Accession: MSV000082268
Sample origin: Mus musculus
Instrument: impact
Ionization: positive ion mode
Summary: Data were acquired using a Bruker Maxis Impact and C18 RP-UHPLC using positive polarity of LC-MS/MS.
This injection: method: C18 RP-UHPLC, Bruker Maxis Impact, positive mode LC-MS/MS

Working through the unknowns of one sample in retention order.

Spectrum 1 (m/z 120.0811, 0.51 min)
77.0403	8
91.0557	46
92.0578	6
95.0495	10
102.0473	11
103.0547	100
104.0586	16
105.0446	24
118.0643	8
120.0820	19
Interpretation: The ion is C8H10N+. This scan alone may not settle the call.
Annotated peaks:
- m/z 102.0473 C8H6+•
- m/z 103.0547 C8H7+ loss of NH3
- m/z 120.0820 C8H10N+ precursor

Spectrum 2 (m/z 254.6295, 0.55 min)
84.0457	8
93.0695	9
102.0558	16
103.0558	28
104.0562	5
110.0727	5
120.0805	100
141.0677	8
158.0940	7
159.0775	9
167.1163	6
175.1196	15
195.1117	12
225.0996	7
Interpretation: Unknown.

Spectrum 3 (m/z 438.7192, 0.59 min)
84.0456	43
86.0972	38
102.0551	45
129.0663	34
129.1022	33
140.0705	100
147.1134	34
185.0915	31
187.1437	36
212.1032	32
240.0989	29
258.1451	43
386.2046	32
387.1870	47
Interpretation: Low-mass fragments fit 140.0705 C7H10NO2+, 129.1022 C6H13N2O+, 129.0663 C5H9N2O2+, 102.0551 C4H8NO2+, 86.0972 C5H12N+.

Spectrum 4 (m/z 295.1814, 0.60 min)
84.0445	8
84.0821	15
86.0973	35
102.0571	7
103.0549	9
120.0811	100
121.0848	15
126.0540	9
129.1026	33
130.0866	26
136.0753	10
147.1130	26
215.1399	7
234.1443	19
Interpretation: Low-mass fragments fit 147.1130 C6H15N2O2+, 130.0866 C6H12NO2+, 129.1026 C6H13N2O+, 120.0811 C8H10N+, 103.0549 C8H7+, 84.0445 C4H6NO+.

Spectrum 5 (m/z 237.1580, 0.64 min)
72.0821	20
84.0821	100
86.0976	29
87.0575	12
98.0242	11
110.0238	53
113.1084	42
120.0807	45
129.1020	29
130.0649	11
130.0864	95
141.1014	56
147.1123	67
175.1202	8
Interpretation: Low-mass fragments fit 147.1123 C6H15N2O2+, 130.0864 C6H12NO2+, 120.0807 C8H10N+, 110.0238 C5H4NO2+.

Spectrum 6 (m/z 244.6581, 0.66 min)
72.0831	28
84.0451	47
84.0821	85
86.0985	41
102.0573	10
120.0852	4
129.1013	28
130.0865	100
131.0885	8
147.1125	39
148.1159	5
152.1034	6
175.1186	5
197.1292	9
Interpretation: No annotation.

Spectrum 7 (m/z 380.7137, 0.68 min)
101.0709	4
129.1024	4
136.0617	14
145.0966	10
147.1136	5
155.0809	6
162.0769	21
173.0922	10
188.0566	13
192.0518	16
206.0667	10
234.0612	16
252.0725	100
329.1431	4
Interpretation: Low-mass fragments fit 173.0922 C7H13N2O3+, 145.0966 C6H13N2O2+, 136.0617 C5H6N5+.

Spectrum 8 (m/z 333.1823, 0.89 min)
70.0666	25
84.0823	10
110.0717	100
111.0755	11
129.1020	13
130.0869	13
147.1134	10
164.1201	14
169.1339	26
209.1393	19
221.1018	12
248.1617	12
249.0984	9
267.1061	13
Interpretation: Low-mass fragments fit 169.1339 C9H17N2O+, 130.0869 C6H12NO2+.

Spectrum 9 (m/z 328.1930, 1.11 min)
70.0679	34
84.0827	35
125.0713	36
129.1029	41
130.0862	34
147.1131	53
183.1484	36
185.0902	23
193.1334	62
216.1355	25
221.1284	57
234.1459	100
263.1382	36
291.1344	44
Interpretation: Low-mass fragments fit 130.0862 C6H12NO2+, 125.0713 C6H9N2O+.

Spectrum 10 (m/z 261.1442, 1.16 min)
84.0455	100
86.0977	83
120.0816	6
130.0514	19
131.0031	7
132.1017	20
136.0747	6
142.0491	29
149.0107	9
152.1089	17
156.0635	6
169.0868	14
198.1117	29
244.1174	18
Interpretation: The ion is C11H21N2O5+. This scan alone may not settle the call.

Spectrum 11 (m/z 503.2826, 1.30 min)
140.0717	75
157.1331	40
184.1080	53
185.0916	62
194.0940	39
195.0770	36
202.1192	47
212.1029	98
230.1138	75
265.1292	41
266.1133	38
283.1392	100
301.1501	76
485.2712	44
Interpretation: Likely formula C21H38N6O8 ([M+H]+, ion C21H39N6O8+). Likely class: Carboxylic acids and derivatives.
Annotated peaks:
- m/z 140.0717 C7H10NO2+
- m/z 157.1331 C8H17N2O+
- m/z 184.1080 C8H14N3O2+
- m/z 185.0916 C8H13N2O3+
- m/z 194.0940 C11H14O3+•
- m/z 195.0770 C9H11N2O3+
- m/z 202.1192 C8H16N3O3+
- m/z 212.1029 C9H14N3O3+
- m/z 230.1138 C9H16N3O4+
- m/z 266.1133 C12H16N3O4+
- m/z 301.1501 C12H21N4O5+
- m/z 485.2712 C21H37N6O7+ loss of H2O
Chance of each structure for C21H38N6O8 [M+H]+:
- CC(C)CC(NC(=O)C(C)NC(=O)C(NC(=O)C(N)CCC(N)=O)C(C)O)C(=O)NC(C)C(=O)O (in silico), p=0.13
- something else, p=0.87

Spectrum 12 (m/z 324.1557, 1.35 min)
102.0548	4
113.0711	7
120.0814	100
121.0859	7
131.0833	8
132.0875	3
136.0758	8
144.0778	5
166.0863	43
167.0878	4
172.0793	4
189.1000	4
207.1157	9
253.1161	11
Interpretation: Likely Ala-Ser-Phe, CC(N)C(=O)NC(CO)C(=O)NC(Cc1ccccc1)C(=O)O or a close isomer (C15H21N3O5, [M+H]+). Likely class: Polypeptides.
Annotated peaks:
- m/z 113.0711 C5H9N2O+
- m/z 120.0814 C8H10N+
- m/z 136.0758 C8H10NO+
- m/z 166.0863 C9H12NO2+
Chance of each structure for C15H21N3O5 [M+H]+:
- Ala-Ser-Phe, CC(N)C(=O)NC(CO)C(=O)NC(Cc1ccccc1)C(=O)O, p=0.77
- something else, p=0.23

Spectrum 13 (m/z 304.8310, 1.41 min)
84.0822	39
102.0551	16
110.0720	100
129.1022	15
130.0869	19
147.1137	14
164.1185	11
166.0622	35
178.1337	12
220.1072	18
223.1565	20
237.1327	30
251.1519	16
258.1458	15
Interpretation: Low-mass fragments fit 102.0551 C4H8NO2+.

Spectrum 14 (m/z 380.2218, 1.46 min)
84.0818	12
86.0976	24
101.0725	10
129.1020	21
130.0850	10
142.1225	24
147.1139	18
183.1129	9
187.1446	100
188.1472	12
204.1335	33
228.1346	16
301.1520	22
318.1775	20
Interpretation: Low-mass fragments fit 142.1225 C8H16NO+.

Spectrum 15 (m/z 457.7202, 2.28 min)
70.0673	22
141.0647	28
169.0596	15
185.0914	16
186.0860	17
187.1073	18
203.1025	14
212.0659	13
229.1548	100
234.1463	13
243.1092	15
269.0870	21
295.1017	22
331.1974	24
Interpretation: Unknown.

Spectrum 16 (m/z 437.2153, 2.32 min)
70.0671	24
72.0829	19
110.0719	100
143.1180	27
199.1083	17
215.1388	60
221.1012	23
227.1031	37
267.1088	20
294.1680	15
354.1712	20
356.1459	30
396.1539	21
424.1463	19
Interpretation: Ion formula probably C19H29N6O6+.
Annotated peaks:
- m/z 110.0719 C5H8N3+
- m/z 143.1180 C7H15N2O+
- m/z 199.1083 C9H15N2O3+
- m/z 215.1388 C10H19N2O3+
- m/z 221.1012 C9H17O6+
- m/z 267.1088 C11H15N4O4+
- m/z 294.1680 C14H22N4O3+•

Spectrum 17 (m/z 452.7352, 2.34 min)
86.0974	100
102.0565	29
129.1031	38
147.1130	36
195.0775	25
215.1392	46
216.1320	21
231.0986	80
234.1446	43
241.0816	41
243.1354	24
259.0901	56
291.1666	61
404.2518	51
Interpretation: Low-mass fragments fit 147.1130 C6H15N2O2+.

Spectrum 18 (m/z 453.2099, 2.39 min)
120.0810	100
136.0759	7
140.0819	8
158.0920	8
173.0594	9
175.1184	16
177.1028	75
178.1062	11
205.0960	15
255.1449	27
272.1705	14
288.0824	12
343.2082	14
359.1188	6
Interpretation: Low-mass fragments fit 158.0920 C6H12N3O2+, 140.0819 C6H10N3O+, 136.0759 C8H10NO+, 120.0810 C8H10N+.

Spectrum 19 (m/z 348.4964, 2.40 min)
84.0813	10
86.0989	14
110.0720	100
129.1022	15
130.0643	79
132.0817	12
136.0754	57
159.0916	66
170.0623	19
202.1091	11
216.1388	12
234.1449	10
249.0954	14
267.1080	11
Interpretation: Low-mass fragments fit 129.1022 C6H13N2O+, 84.0813 C5H10N+.

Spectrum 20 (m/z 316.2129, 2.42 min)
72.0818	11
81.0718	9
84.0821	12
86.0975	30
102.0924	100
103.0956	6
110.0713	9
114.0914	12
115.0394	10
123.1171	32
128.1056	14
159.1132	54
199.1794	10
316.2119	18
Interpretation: The ion is C16H30NO5+. This scan alone may not settle the call.

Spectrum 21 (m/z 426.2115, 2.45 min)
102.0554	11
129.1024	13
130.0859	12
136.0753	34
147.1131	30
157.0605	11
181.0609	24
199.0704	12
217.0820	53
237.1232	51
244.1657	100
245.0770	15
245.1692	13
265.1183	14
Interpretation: Low-mass fragments fit 157.0605 C6H9N2O3+, 147.1131 C6H15N2O2+, 129.1024 C6H13N2O+, 102.0554 C4H8NO2+.

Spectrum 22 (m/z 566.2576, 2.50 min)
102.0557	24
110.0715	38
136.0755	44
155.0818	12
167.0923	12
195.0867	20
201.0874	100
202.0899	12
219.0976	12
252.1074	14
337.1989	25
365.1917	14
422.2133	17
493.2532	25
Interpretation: Ion formula probably C24H36N7O9+.
Annotated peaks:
- m/z 102.0557 C4H8NO2+
- m/z 110.0715 C5H8N3+
- m/z 136.0755 C8H10NO+
- m/z 155.0818 C7H11N2O2+
- m/z 195.0867 C7H15O6+
- m/z 201.0874 C8H13N2O4+
- m/z 219.0976 C8H15N2O5+
- m/z 252.1074 C9H18NO7+
- m/z 337.1989 C15H25N6O3+
- m/z 493.2532 C23H35N5O7+•

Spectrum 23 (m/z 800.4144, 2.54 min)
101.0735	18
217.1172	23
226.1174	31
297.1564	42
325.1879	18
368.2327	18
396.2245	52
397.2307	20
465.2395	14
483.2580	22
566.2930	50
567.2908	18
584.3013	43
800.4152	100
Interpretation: Ion formula probably C34H58N9O13+.
Annotated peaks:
- m/z 226.1174 C8H14N6O2+•
- m/z 368.2327 C22H30N3O2+
- m/z 465.2395 C15H37N4O12+
- m/z 800.4152 C34H58N9O13+ precursor

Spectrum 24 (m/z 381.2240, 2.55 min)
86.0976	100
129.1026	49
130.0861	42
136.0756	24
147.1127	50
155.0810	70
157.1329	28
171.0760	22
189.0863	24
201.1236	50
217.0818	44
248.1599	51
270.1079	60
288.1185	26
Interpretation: Low-mass fragments fit 171.0760 C7H11N2O3+, 147.1127 C6H15N2O2+, 136.0756 C8H10NO+, 129.1026 C6H13N2O+.

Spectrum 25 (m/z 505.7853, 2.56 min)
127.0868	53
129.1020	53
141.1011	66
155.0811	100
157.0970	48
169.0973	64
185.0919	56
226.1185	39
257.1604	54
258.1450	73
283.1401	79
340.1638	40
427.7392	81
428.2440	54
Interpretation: Precursor loses C6H6 to 427.7392. Low-mass fragments fit 169.0973 C8H13N2O2+, 127.0868 C6H11N2O+.

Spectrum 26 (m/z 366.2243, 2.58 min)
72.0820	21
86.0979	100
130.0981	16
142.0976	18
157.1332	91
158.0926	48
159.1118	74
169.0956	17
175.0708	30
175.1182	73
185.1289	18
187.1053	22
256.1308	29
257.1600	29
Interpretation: Low-mass fragments fit 158.0926 C6H12N3O2+, 142.0976 C6H12N3O+.

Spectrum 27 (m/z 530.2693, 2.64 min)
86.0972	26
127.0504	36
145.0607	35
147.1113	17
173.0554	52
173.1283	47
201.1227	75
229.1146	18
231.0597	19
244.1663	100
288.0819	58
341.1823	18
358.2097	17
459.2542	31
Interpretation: Low-mass fragments fit 173.0554 C6H9N2O4+, 145.0607 C5H9N2O3+, 127.0504 C5H7N2O2+.

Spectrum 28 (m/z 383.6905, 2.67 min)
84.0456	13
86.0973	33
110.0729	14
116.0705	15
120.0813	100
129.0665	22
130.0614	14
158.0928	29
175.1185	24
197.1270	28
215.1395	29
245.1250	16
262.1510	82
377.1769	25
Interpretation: Low-mass fragments fit 120.0813 C8H10N+, 116.0705 C5H10NO2+.

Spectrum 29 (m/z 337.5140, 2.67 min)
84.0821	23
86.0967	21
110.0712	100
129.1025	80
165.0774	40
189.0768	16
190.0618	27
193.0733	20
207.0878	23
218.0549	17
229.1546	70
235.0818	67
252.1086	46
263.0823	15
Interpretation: Low-mass fragments fit 129.1025 C6H13N2O+, 110.0712 C5H8N3+, 86.0967 C5H12N+.
